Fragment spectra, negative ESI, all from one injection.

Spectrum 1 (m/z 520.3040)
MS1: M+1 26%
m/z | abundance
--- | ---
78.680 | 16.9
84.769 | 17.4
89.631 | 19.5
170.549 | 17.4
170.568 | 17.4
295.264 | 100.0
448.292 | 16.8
Best ion formula, uncertain: C25H47NO8P-. This ion alone may not settle the call. Eluted at 3.9 min. Collision energy 30.

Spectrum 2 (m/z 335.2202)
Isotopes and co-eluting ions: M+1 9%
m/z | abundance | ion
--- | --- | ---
59.014 | 26.6 | C2H3O2-
63.229 | 11.8 | 
63.376 | 12.4 | 
75.799 | 10.7 | 
112.415 | 12.3 | 
253.218 | 100.0 | C16H29O2- (C2H3NaO2 lost)
335.218 | 11.7 | C18H32NaO4- (precursor)
Composition C18H32NaO4-; not identified further. This ion alone may not settle the call. Confidence 0.93. Eluted at 4.0 min. Collision energy 30.

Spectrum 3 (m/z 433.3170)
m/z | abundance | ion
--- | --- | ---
59.014 | 100.0 | C2H3O2-
97.066 | 21.4 | C6H9O-
143.072 | 19.4 | C7H11O3-
163.929 | 19.9 | 
276.705 | 19.3 | 
373.409 | 23.0 | 
377.421 | 19.6 | 
Best ion formula, uncertain: C23H45O7-. This ion alone may not settle the call. Confidence 0.90. The spectrum may be mixed. Eluted at 4.1 min. Collision energy 30.

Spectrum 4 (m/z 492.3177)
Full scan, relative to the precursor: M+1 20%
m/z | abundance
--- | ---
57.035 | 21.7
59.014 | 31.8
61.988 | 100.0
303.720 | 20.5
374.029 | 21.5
Candidate ion formulas, none certain: C24H46NO9- (score 0.72, explains 69%). Assuming C24H46NO9-: fragments: 59.014 C2H3O2-, 57.035 C3H5O-. Eluted at 4.2 min. Collision energy 30.

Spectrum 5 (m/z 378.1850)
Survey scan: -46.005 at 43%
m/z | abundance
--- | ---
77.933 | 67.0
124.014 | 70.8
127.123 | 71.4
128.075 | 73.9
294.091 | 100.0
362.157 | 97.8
Best ion formula, uncertain: C17H29O9-. The selected precursor is its M+1 isotope peak. Eluted at 4.2 min. Collision energy 30.

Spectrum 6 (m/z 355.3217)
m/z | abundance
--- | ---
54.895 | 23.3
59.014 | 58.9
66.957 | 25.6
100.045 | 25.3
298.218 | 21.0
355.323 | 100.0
Best ion formula, uncertain: C22H43O3-. This scan alone may not settle the call. The spectrum may be mixed. Eluted at 4.3 min. Collision energy 30.

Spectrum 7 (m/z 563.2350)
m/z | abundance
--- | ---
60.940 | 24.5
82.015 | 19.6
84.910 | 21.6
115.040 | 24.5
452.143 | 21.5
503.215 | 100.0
Neutral losses: C2H4O2 to 503.215. The spectrum may be mixed. Eluted at 4.5 min. Collision energy 30.

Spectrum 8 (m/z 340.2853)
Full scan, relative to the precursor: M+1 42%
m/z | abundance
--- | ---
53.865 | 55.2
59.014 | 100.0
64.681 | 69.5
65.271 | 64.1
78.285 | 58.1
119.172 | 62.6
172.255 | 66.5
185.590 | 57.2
Best ion formula, uncertain: C20H38NO3-. This scan alone may not settle the call. Some main peaks are unassigned, so the spectrum may be mixed. Eluted at 4.5 min. Collision energy 30.

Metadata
Acquired on: Thermo Orbitrap ID-X Tribrid
Preparation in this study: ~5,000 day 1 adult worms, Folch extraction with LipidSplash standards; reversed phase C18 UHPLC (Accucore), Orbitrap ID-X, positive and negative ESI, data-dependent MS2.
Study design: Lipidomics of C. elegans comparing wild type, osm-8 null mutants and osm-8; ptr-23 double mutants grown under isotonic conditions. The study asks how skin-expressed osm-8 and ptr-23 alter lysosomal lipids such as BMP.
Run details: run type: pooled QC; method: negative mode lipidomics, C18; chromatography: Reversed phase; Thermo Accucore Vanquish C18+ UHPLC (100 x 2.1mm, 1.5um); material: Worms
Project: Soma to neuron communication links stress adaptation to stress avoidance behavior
